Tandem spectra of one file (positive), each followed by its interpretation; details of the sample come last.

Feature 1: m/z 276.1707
peak_list = {120.0809: 76, 129.1023: (89, "C6H13N2O+"), 132.0656: 256, 132.1021: (50, "C6H14NO2+"), 136.0758: (41, "C8H10NO+"), 173.1286: (170, "C8H17N2O2+"), 175.0867: (55, "C10H11N2O+"), 203.0817: (49, "C11H11N2O2+ loss of C4H11N"), 230.1390: 108, 231.1343: 81, 231.1495: (92, "C14H19N2O+ loss of CH3NO"), 235.1081: 53, 258.1339: 91, 259.1444: (999, "C15H19N2O2+ loss of NH3"), 260.1479: 94, 276.1708: (612, "C15H22N3O2+ (precursor)")}
Annotation: Ion formula C15H22N3O2+; adduct and structure open. Likely class: Carboxylic acids and derivatives. This scan alone may not settle the call. Confidence 0.97. tR 0.6 min.
Possible structures for C15H21N3O2 [M+H]+ (probability): 35% 3-(4-aminobutyl)-6-benzylpiperazine-2,5-dione, NCCCCC1NC(=O)C(Cc2ccccc2)NC1=O; 65% something else

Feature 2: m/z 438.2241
peak_list = {110.0714: (48, "C5H8N3+"), 129.1024: (46, "C6H13N2O+"), 173.1287: (502, "C8H17N2O2+"), 189.1235: (100, "C8H17N2O3+"), 197.1287: (220, "C10H17N2O2+"), 201.1235: (380, "C9H17N2O3+"), 215.1394: (558, "C10H19N2O3+"), 216.1428: 51, 225.1237: (209, "C11H17N2O3+"), 227.1142: 46, 229.1339: (272, "C14H17N2O+"), 230.1380: 41, 243.1342: (188, "C11H19N2O4+"), 251.1394: (111, "C13H19N2O3+"), 257.1287: (426, "C15H17N2O2+"), 258.1326: 58, 259.1445: (126, "C15H19N2O2+"), 276.1560: (56, "C11H22N3O5+"), 276.1713: (97, "C15H22N3O2+"), 279.1344: (86, "C14H19N2O4+"), 281.1499: (61, "C14H21N2O4+"), 288.1709: (112, "C16H22N3O2+"), 299.1605: (155, "C14H23N2O5+"), 318.1669: (42, "C13H24N3O6+"), 354.1822: (999, "C20H24N3O3+ loss of CH8O4"), 355.1855: 140, 366.1824: (108, "C21H24N3O3+ loss of H8O4"), 384.1928: (301, "C21H26N3O4+ loss of 3 H2O"), 385.1964: 42, 402.2033: (141, "C21H28N3O5+ loss of 2 H2O"), 420.2137: (137, "C21H30N3O6+ loss of H2O"), 438.2242: (114, "C21H32N3O7+ (precursor)")}
Annotation: C21H32N3O7+; most likely C21H31N3O7 as [M+H]+. No structure assigned. Confidence 0.87. tR 0.6 min.

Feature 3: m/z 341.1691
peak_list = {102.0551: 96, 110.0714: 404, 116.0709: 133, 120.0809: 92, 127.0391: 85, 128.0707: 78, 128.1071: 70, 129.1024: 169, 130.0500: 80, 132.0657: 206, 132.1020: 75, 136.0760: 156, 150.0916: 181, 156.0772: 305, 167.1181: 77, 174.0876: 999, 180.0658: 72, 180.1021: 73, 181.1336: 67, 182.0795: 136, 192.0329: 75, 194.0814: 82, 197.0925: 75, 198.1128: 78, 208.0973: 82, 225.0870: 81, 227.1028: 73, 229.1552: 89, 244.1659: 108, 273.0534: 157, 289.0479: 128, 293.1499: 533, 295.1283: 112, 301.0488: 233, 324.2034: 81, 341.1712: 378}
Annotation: Precursor loses C2H6O to 295.1283. Low-mass fragments fit 174.0876 C6H12N3O3+, 167.1181 C9H15N2O+, 156.0772 C6H10N3O2+, 150.0916 C9H12NO+, 136.0760 C8H10NO+, 132.1020 C6H14NO2+, 132.0657 C5H10NO3+, 130.0500 C5H8NO3+, 129.1024 C6H13N2O+, 128.1071 C7H14NO+, 128.0707 C6H10NO2+, 127.0391 C6H7O3+, 116.0709 C5H10NO2+, 110.0714 C5H8N3+, 102.0551 C4H8NO2+. Commonly read as 136.0760 (tyrosine immonium), 110.0714 (histidine immonium), though other structures fit. tR 0.6 min.

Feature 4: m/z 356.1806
peak_list = {102.0551: (42, "C4H8NO2+"), 110.0714: (55, "C5H8N3+"), 116.0707: (109, "C5H10NO2+"), 124.0051: 44, 129.1024: (118, "C6H13N2O+"), 130.0501: (91, "C5H8NO3+"), 130.0864: (97, "C6H12NO2+"), 147.0765: (47, "C5H11N2O3+"), 153.1388: (176, "C9H17N2+"), 178.0725: 214, 181.1337: (176, "C10H17N2O+"), 183.1130: (390, "C9H15N2O2+"), 183.1494: (54, "C10H19N2O+"), 195.1131: (101, "C10H15N2O2+"), 209.1286: (188, "C11H17N2O2+"), 211.1079: (190, "C10H15N2O3+"), 224.0781: 999, 225.0815: 60, 239.1029: (450, "C11H15N2O4+"), 240.1348: (82, "C11H18N3O3+"), 241.1183: (71, "C11H17N2O4+"), 244.1295: (63, "C10H18N3O4+"), 259.1291: (340, "C11H19N2O5+ loss of C5H7NO"), 271.0378: 57, 289.0486: 75, 309.1819: 47, 315.0641: 70, 338.1711: (56, "C16H24N3O5+ loss of H2O"), 356.1813: (390, "C16H26N3O6+ (precursor)")}
Annotation: C16H26N3O6+; most likely C16H25N3O6 as [M+H]+. No structure assigned. Confidence 0.98. tR 0.7 min.

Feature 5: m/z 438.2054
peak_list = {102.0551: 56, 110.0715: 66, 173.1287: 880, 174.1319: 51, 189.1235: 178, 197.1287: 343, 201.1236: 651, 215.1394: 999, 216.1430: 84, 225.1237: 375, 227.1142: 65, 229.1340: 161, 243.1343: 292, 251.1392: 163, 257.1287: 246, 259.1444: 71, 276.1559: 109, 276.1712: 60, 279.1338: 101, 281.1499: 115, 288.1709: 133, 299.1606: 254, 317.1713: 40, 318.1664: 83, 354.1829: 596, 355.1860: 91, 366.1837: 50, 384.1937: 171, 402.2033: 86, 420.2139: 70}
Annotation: Tentative formulas, best first: C21H32N3O5S+ 0.57. If right, neutral C21H31N3O5S, [M+H]+. Assuming C21H32N3O5S+: fragment formulas: 402.2033 C21H28N3O5+, 384.1937 C21H26N3O4+, 366.1837 C18H28N3O3S+, 354.1829 C20H24N3O3+, 299.1606 C14H23N2O5+, 288.1709 C16H22N3O2+, 281.1499 C14H21N2O4+, 279.1338 C14H19N2O4+, 276.1712 C15H22N3O2+, 276.1559 C11H22N3O5+, 259.1444 C15H19N2O2+, 257.1287 C15H17N2O2+, 251.1392 C13H19N2O3+, 243.1343 C11H19N2O4+, 229.1340 C14H17N2O+, 225.1237 C11H17N2O3+, 215.1394 C10H19N2O3+, 201.1236 C9H17N2O3+, 197.1287 C10H17N2O2+, 189.1235 C8H17N2O3+, 173.1287 C8H17N2O2+, 110.0715 C5H8N3+, 102.0551 C4H8NO2+. tR 0.7 min.

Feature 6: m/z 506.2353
peak_list = {116.0709: (117, "C5H10NO2+"), 129.1025: (122, "C6H13N2O+"), 181.0973: (210, "C9H13N2O2+"), 209.1288: (94, "C11H17N2O2+"), 211.1443: (139, "C11H19N2O2+"), 221.1287: (198, "C12H17N2O2+"), 227.1027: (83, "C10H15N2O4+"), 229.1184: (86, "C10H17N2O4+"), 229.1555: (104, "C11H21N2O3+"), 243.1343: (89, "C11H19N2O4+"), 245.0959: (209, "C18H13O+"), 245.1134: (350, "C10H17N2O5+"), 249.1233: (111, "C13H17N2O3+"), 261.1449: (155, "C11H21N2O5+"), 279.1343: (165, "C14H19N2O4+"), 294.1820: (108, "C15H24N3O3+"), 317.1140: 141, 325.1400: (90, "C15H21N2O6+"), 343.1729: 89, 344.1826: (135, "C15H26N3O6+"), 350.1723: (155, "C19H26O6+•"), 358.1789: 198, 358.1981: (93, "C16H28N3O6+"), 386.1926: (186, "C17H28N3O7+"), 422.1926: (964, "C20H28N3O7+ loss of CH8O4"), 423.1948: 155, 434.1920: (222, "C21H28N3O7+ loss of H8O4"), 435.1923: 84, 441.2347: 289, 442.2397: 145, 452.2024: (338, "C21H30N3O8+ loss of 3 H2O"), 470.2141: (999, "C21H32N3O9+ loss of 2 H2O"), 471.2173: 182, 487.2211: 101, 488.2240: (121, "C21H34N3O10+ loss of H2O"), 506.2352: (601, "C21H36N3O11+ (precursor)")}
Annotation: C21H36N3O11+; most likely C21H35N3O11 as [M+H]+. No structure assigned. This scan alone may not settle the call. Confidence 0.76. tR 0.7 min.

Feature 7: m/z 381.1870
peak_list = {110.0714: 68, 114.0915: (295, "C6H12NO+"), 116.0707: (93, "C5H10NO2+"), 118.0863: (62, "C5H12NO2+"), 128.1071: (137, "C7H14NO+"), 156.0770: 145, 173.1286: (90, "C8H17N2O2+"), 197.1286: (124, "C10H17N2O2+"), 201.1235: (178, "C9H17N2O3+"), 215.1393: (96, "C10H19N2O3+"), 219.1342: (474, "C9H19N2O4+"), 225.1236: 55, 243.1342: (269, "C11H19N2O4+"), 261.1448: (507, "C11H21N2O5+"), 262.1483: 46, 279.1338: (41, "C14H19N2O4+"), 285.1449: (128, "C13H21N2O5+ loss of C2H8O4"), 297.1449: (999, "C14H21N2O5+ loss of CH8O4"), 298.1485: 95, 327.1554: (180, "C15H23N2O6+ loss of 3 H2O"), 345.1660: (126, "C15H25N2O7+ loss of 2 H2O"), 363.1765: (49, "C15H27N2O8+ loss of H2O"), 381.1923: 45}
Annotation: C15H29N2O9+; most likely C15H28N2O9 as [M+H]+. No structure assigned. Confidence 0.85. tR 0.7 min.

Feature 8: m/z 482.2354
peak_list = {102.0550: (58, "C4H8NO2+"), 110.0714: (46, "C5H8N3+"), 120.0656: 65, 129.1024: (41, "C6H13N2O+"), 156.0769: (50, "C6H10N3O2+"), 173.1287: (741, "C8H17N2O2+"), 197.1287: (185, "C10H17N2O2+"), 201.1235: (477, "C9H17N2O3+"), 215.1394: (999, "C10H19N2O3+"), 216.1433: 61, 225.1236: (146, "C11H17N2O3+"), 229.1549: (73, "C11H21N2O3+"), 233.1499: (85, "C10H21N2O4+"), 243.1342: (355, "C11H19N2O4+"), 251.1393: (147, "C13H19N2O3+"), 279.1343: 87, 281.1497: 109, 299.1605: (288, "C14H23N2O5+"), 302.1713: (86, "C13H24N3O5+"), 317.1708: (55, "C14H25N2O6+"), 326.1717: 76, 398.1920: (60, "C18H28N3O7+ loss of CH8O4")}
Annotation: Tentative composition C19H36N3O11+. Confidence 0.68. tR 0.8 min.

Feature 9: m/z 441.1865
peak_list = {116.0707: (438, "C5H10NO2+"), 136.0759: (85, "C8H10NO+"), 169.1338: (88, "C9H17N2O+"), 178.0864: (999, "C10H12NO2+"), 179.0898: 66, 245.1135: (785, "C10H17N2O5+"), 246.1169: 47, 261.0904: (42, "C18H13O2+"), 262.1078: (95, "C14H16NO4+"), 279.1343: (232, "C14H19N2O4+"), 280.1181: (62, "C14H18NO5+"), 285.0904: 46, 321.1449: (935, "C16H21N2O5+"), 322.1486: 116, 357.1450: (257, "C19H21N2O5+ loss of CH8O4"), 358.1483: 45, 405.1661: (217, "C20H25N2O7+ loss of 2 H2O")}
Annotation: C20H29N2O9+; most likely C20H28N2O9 as [M+H]+. No structure assigned. This scan alone may not settle the call. Confidence 0.80. tR 0.8 min.

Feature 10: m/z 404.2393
peak_list = {136.0620: 450, 195.1495: (153, "C11H19N2O+"), 215.1393: (44, "C10H19N2O3+"), 223.1444: (391, "C12H19N2O2+"), 225.1599: (83, "C12H21N2O2+"), 229.1186: (62, "C10H17N2O4+"), 242.1868: (97, "C12H24N3O2+"), 254.1866: (144, "C13H24N3O2+"), 296.1608: 42, 320.1973: (999, "C17H26N3O3+ loss of CH8O4"), 321.2007: 123, 332.1974: (102, "C18H26N3O3+ loss of H8O4"), 339.1556: 55, 350.2078: (250, "C18H28N3O4+ loss of 3 H2O"), 368.2184: (162, "C18H30N3O5+ loss of 2 H2O"), 386.2289: (160, "C18H32N3O6+ loss of H2O"), 404.2391: (148, "C18H34N3O7+ (precursor)")}
Annotation: C18H34N3O7+; most likely C18H33N3O7 as [M+H]+. No structure assigned. Confidence 0.79. tR 0.8 min.

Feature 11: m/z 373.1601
peak_list = {110.0715: 83, 116.0708: (150, "C5H10NO2+"), 128.1071: (76, "C7H14NO+"), 129.1023: (133, "C6H13N2O+"), 130.0500: (62, "C5H8NO3+"), 130.0864: (53, "C6H12NO2+"), 132.0656: (59, "C5H10NO3+"), 140.0319: 101, 141.1024: (60, "C7H13N2O+"), 147.0765: (59, "C5H11N2O3+"), 147.1127: (55, "C6H15N2O2+"), 150.0551: (74, "C8H8NO2+"), 155.0816: (94, "C7H11N2O2+"), 164.0822: 72, 175.1193: 245, 185.0922: (52, "C8H13N2O3+"), 187.1078: (56, "C8H15N2O3+"), 199.1443: (90, "C10H19N2O2+"), 201.1234: (82, "C9H17N2O3+"), 211.1075: (67, "C10H15N2O3+"), 212.9248: 60, 215.1393: (64, "C10H19N2O3+"), 227.1388: (84, "C11H19N2O3+"), 229.1548: (73, "C11H21N2O3+"), 230.1387: (126, "C11H20NO4+"), 231.1341: (78, "C10H19N2O4+"), 253.1162: 999, 254.1193: 74, 260.1242: 67, 272.9458: 61, 307.1655: 176, 311.1592: (81, "C15H23N2O5+ loss of CH2O3"), 325.1400: (173, "C15H21N2O6+ loss of CH4O2"), 330.2144: 111, 355.1861: 352, 373.1596: (242, "C16H25N2O8+ (precursor)")}
Annotation: Tentative composition C16H25N2O8+. Another ion of the same compound would help confirm this. Confidence 0.52. tR 0.9 min.

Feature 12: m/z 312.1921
peak_list = {116.0707: (236, "C5H10NO2+"), 136.0759: (43, "C8H10NO+"), 169.1337: (999, "C9H17N2O+"), 170.1371: 48, 197.1286: (639, "C10H17N2O2+"), 213.1236: (319, "C10H17N2O3+ loss of C5H9NO"), 215.1394: (42, "C10H19N2O3+ loss of C5H7NO"), 312.1923: (63, "C15H26N3O4+ (precursor)")}
Annotation: [M+H]+ of C15H25N3O4; a weak lead is Pro-Val-Pro, CC(C)C(NC(=O)C1CCCN1)C(=O)N1CCCC1C(=O)O or something close to it. Likely class: Carboxylic acids and derivatives. Confidence 0.52. tR 0.9 min.
Possible structures for C15H25N3O4 [M+H]+ (probability): 42% Pro-Val-Pro, CC(C)C(NC(=O)C1CCCN1)C(=O)N1CCCC1C(=O)O; 11% Val-pro-pro, CC(C)C(N)C(=O)N1CCCC1C(=O)N1CCCC1C(=O)O; 47% something else

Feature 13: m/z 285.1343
peak_list = {110.0714: (166, "C5H8N3+"), 116.0707: (26, "C5H10NO2+"), 120.0809: 48, 127.0867: (66, "C6H11N2O+"), 129.1023: 11, 132.1021: 26, 138.0662: (10, "C6H8N3O+"), 152.0570: 14, 155.0817: (58, "C7H11N2O2+"), 166.0613: (104, "C7H8N3O2+"), 169.1338: 56, 172.9771: 9, 173.0923: 20, 181.1340: 12, 183.1132: 8, 183.1494: 117, 187.1080: 10, 189.1233: 14, 197.0923: 9, 197.1286: 58, 211.1445: 30, 212.1184: (115, "C13H14N3+ loss of C2H3NO2"), 213.1216: 8, 225.1233: 9, 227.1025: 11, 229.1549: 18, 240.1136: (18, "C14H14N3O+ loss of CH3NO"), 243.1340: 20, 244.9512: 35, 245.0901: 8, 257.1400: (129, "C14H17N4O+ loss of CO"), 258.1430: 9, 258.1563: 13, 267.1343: 9, 268.1085: (83, "C15H14N3O2+ loss of NH3"), 285.1348: (999, "C15H17N4O2+ (precursor)")}
Annotation: [M+H]+ of C15H16N4O2; a weak lead is CYCLO(-HIS-PHE), O=C1NC(Cc2cnc[nH]2)C(=O)NC1Cc1ccccc1 or something close to it. Likely class: Carboxylic acids and derivatives. Confidence 0.60. tR 0.9 min.
Possible structures (probability): 60% CYCLO(-HIS-PHE), O=C1NC(Cc2cnc[nH]2)C(=O)NC1Cc1ccccc1 as [M+H]+; 7% Phe-his, NC(Cc1ccccc1)C(=O)NC(Cc1cnc[nH]1)C(=O)O as [M+H-H2O]+; 33% something else

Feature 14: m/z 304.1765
peak_list = {127.0503: (24, "C5H7N2O2+"), 128.1071: (63, "C7H14NO+"), 132.1021: (50, "C6H14NO2+"), 143.1180: (23, "C7H15N2O+"), 145.0610: 32, 158.1179: (36, "C8H16NO2+"), 159.1130: (44, "C7H15N2O2+"), 173.0558: 37, 187.1443: (81, "C9H19N2O2+"), 217.1339: (37, "C13H17N2O+ loss of C2H5N3O"), 240.1344: 49, 244.1447: (49, "C14H18N3O+ loss of CH4N2O"), 245.1288: (550, "C14H17N2O2+ loss of CH5N3"), 246.1324: 39, 287.1507: (172, "C15H19N4O2+ loss of NH3"), 304.1771: (999, "C15H22N5O2+ (precursor)")}
Annotation: [M+H]+ of C15H21N5O2; a weak lead is N=C(N)NCCCC1NC(=O)C(Cc2ccccc2)NC1=O or something close to it. Confidence 0.61. tR 1.0 min.
Possible structures for C15H21N5O2 [M+H]+ (probability): 61% N=C(N)NCCCC1NC(=O)C(Cc2ccccc2)NC1=O; 39% something else

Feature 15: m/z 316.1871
peak_list = {110.0712: (46, "C5H8N3+"), 116.0708: (105, "C5H10NO2+"), 129.1024: (59, "C6H13N2O+"), 132.1021: (116, "C6H14NO2+"), 152.0709: (51, "C8H10NO2+"), 157.0975: (718, "C7H13N2O2+"), 158.0811: (36, "C7H12NO3+"), 158.1006: 32, 169.1336: (38, "C9H17N2O+"), 170.0817: (48, "C8H12NO3+"), 171.1131: (89, "C8H15N2O2+"), 173.1289: (66, "C8H17N2O2+"), 175.1189: 40, 183.1494: (77, "C10H19N2O+"), 185.0924: (531, "C8H13N2O3+"), 186.0873: (101, "C7H12N3O3+"), 188.0917: (38, "C8H14NO4+"), 189.1235: (48, "C8H17N2O3+"), 199.1080: (83, "C9H15N2O3+"), 201.1233: (38, "C9H17N2O3+"), 203.1028: (129, "C8H15N2O4+"), 211.1440: (36, "C11H19N2O2+"), 215.1398: (61, "C10H19N2O3+"), 219.1345: (41, "C9H19N2O4+ loss of C5H7NO"), 229.1551: (793, "C11H21N2O3+ loss of C3H5NO2"), 230.1583: 60, 282.0875: 44, 298.1188: 36, 298.1764: (37, "C14H24N3O4+ loss of H2O"), 299.0835: 56, 316.1866: (999, "C14H26N3O5+ (precursor)")}
Annotation: C14H26N3O5+; most likely C14H25N3O5 as [M+H]+. No structure assigned. Confidence 0.94. tR 1.0 min.
Possible structures for C14H25N3O5 [M+H]+ (probability): 30% Ser-Pro-Ile, CCC(C)C(NC(=O)C1CCCN1C(=O)C(N)CO)C(=O)O; 21% Ser-Pro-Leu, CC(C)CC(NC(=O)C1CCCN1C(=O)C(N)CO)C(=O)O; 49% something else

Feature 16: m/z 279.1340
peak_list = {104.0531: 54, 110.0714: 60, 116.0708: (275, "C5H10NO2+"), 118.0863: (46, "C5H12NO2+"), 120.0809: 112, 128.0707: (28, "C6H10NO2+"), 128.0820: 67, 129.1022: (27, "C6H13N2O+"), 130.0862: (58, "C6H12NO2+"), 132.0658: (28, "C5H10NO3+"), 132.1019: (56, "C6H14NO2+"), 133.0318: 43, 136.0759: (245, "C8H10NO+"), 148.0606: (101, "C5H10NO4+"), 149.0238: (63, "C8H5O3+"), 150.0586: 126, 166.0867: (68, "C9H12NO2+"), 174.0550: (38, "C10H8NO2+"), 175.0867: (32, "C10H11N2O+"), 177.1025: (25, "C10H13N2O+"), 182.0812: (90, "C9H12NO3+ loss of C5H7NO"), 184.0967: (25, "C9H14NO3+ loss of C5H5NO"), 198.1124: (32, "C10H16NO3+ loss of C4H3NO"), 200.0706: (45, "C12H10NO2+ loss of C2H9NO2"), 215.1393: 80, 215.9118: 25, 216.1234: 160, 219.0765: (51, "C11H11N2O3+ loss of C3H8O"), 220.0971: (36, "C12H14NO3+ loss of C2H5NO"), 221.0923: (45, "C11H13N2O3+ loss of C3H6O"), 233.1294: (87, "C13H17N2O2+ loss of CH2O2"), 234.1338: 170, 244.1185: 130, 246.0759: 60, 262.1290: 384, 279.1342: (999, "C14H19N2O4+ (precursor)")}
Annotation: C14H19N2O4+; most likely C14H18N2O4 as [M+H]+. No structure assigned. This scan alone may not settle the call. Confidence 0.93. tR 1.0 min.
Possible structures for C14H18N2O4 [M+H]+ (probability): 10% tyrosyl-proline, NC(Cc1ccc(O)cc1)C(=O)N1CCCC1C(=O)O; 90% something else

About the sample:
Sample origin: Rhodococcus sp. OK519
Mass spectrometer: Q Exactive
Material: culture supernatant
Strain: Rhodococcus sp. OK519
Extract: methanol-water (1:1)
Method: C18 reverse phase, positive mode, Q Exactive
Medium: R2A
Title: Populus trees 153 microbial isolates
